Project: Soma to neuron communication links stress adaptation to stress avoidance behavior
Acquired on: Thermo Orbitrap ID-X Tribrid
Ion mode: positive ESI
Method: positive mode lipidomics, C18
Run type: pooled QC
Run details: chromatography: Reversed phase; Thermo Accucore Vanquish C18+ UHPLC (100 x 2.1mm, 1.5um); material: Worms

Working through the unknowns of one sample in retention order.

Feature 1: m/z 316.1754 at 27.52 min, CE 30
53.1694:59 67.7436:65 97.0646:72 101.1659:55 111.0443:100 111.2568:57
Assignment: Tentative composition C15H26NO6+. The spectrum may be mixed.

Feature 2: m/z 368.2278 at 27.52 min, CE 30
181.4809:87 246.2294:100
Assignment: Tentative composition C16H34NO8+. Another ion of the same compound would help confirm this.

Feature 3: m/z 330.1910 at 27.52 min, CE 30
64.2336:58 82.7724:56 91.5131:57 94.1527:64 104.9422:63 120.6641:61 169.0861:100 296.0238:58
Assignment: Tentative composition C16H28NO6+. Much of the strong signal is not assigned to this ion. The spectrum may be mixed.

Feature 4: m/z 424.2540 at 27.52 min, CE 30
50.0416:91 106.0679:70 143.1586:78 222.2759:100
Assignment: Tentative composition C19H38NO9+. Another ion of the same compound would help confirm this. Much of the strong signal is not assigned to this ion.

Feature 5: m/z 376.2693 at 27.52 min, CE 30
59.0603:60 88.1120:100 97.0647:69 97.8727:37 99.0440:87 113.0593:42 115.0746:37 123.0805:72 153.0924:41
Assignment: The ion is C19H38NO6+. A better scan would help confirm this. The spectrum may be mixed.
Annotated peaks: 123.0805 = C8H11O+; 115.0746 = C6H11O2+; 113.0593 = C6H9O2+; 99.0440 = C5H7O2+; 97.0647 = C6H9O+; 88.1120 = C5H14N+

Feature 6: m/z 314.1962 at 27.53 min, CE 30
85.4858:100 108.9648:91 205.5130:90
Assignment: Tentative composition C16H28NO5+. A better scan would help confirm this. Much of the strong signal is not assigned to this ion. The spectrum may be mixed.

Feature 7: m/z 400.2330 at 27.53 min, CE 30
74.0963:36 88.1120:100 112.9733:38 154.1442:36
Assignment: Tentative composition C20H34NO7+. A better scan would help confirm this. The spectrum may be mixed.
Annotated peaks: 88.1120 = C5H14N+; 74.0963 = C4H12N+

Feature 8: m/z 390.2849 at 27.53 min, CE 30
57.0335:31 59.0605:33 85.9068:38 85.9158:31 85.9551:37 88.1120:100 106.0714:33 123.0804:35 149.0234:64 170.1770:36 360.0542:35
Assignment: Tentative composition C20H40NO6+. A better scan would help confirm this. Much of the strong signal is not assigned to this ion. The spectrum may be mixed.

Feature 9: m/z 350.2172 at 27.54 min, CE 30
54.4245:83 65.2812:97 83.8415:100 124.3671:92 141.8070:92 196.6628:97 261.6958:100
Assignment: The ion is C16H32NO7+. A better scan would help confirm this. Much of the strong signal is not assigned to this ion.

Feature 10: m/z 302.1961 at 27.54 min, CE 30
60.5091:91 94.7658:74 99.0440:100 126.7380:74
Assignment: The ion is C15H28NO5+. A better scan would help confirm this. Much of the strong signal is not assigned to this ion.

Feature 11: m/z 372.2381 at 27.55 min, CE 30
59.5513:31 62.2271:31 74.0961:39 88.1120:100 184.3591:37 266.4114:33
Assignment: Tentative composition C19H34NO6+. Another ion of the same compound would help confirm this. The spectrum may be mixed.
Annotated peaks: 88.1120 = C5H14N+; 74.0961 = C4H12N+

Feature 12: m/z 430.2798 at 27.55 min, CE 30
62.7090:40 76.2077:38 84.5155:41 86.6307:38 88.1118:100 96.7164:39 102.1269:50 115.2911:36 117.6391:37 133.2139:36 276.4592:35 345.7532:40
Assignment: Tentative composition C22H40NO7+. Another ion of the same compound would help confirm this. Much of the strong signal is not assigned to this ion. The spectrum may be mixed.

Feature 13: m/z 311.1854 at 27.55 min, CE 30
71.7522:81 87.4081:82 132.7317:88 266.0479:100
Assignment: Tentative composition C17H27O5+. Another ion of the same compound would help confirm this. Much of the strong signal is not assigned to this ion. The spectrum may be mixed.

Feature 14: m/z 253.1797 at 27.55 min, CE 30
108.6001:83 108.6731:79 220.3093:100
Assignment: The ion is C15H25O3+. A better scan would help confirm this. Much of the strong signal is not assigned to this ion. The spectrum may be mixed.

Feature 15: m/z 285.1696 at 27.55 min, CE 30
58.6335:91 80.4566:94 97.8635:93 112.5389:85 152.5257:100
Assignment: Tentative composition C15H25O5+. Another ion of the same compound would help confirm this. Much of the strong signal is not assigned to this ion.

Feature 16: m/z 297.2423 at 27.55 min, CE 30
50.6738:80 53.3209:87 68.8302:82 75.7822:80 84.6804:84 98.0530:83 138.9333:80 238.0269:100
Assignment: Tentative composition C18H33O3+. A better scan would help confirm this. Much of the strong signal is not assigned to this ion. The spectrum may be mixed.

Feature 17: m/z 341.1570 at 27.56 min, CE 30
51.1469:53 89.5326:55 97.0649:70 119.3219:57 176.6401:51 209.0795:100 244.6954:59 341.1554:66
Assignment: The ion is C15H26NaO7+. Another ion of the same compound would help confirm this. Much of the strong signal is not assigned to this ion. The spectrum may be mixed.

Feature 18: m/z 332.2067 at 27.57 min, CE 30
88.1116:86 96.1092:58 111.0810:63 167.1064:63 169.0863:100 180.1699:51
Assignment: Tentative composition C16H30NO6+.
Annotated peaks: 169.0863 = C9H13O3+; 167.1064 = C10H15O2+; 111.0810 = C7H11O+; 88.1116 = C5H14N+

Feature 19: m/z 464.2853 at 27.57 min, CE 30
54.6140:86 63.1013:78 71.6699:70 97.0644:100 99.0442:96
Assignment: Tentative composition C22H42NO9+. A better scan would help confirm this. Much of the strong signal is not assigned to this ion.

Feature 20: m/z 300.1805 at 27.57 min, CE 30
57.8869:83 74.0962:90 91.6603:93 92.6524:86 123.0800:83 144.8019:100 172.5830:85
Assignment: The ion is C15H26NO5+. Another ion of the same compound would help confirm this. Much of the strong signal is not assigned to this ion.

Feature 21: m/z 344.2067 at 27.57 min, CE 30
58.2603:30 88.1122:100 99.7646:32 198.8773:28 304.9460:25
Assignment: Tentative composition C17H30NO6+. Much of the strong signal is not assigned to this ion.

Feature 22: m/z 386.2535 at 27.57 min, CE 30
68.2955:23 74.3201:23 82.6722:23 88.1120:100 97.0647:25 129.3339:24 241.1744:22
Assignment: Tentative composition C20H36NO6+. A better scan would help confirm this. The spectrum may be mixed.
Annotated peaks: 97.0647 = C6H9O+; 88.1120 = C5H14N+

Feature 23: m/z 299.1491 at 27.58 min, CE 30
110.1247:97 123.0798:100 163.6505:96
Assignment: Tentative composition C15H23O6+. Another ion of the same compound would help confirm this. Much of the strong signal is not assigned to this ion.

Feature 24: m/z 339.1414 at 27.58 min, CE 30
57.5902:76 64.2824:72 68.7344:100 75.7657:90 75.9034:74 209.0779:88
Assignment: The ion is C15H24NaO7+. Another ion of the same compound would help confirm this. Much of the strong signal is not assigned to this ion. The spectrum may be mixed.

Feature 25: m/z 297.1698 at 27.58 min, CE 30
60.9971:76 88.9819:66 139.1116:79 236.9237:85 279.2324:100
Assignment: Tentative composition C16H25O5+. Another ion of the same compound would help confirm this. Much of the strong signal is not assigned to this ion. The spectrum may be mixed.
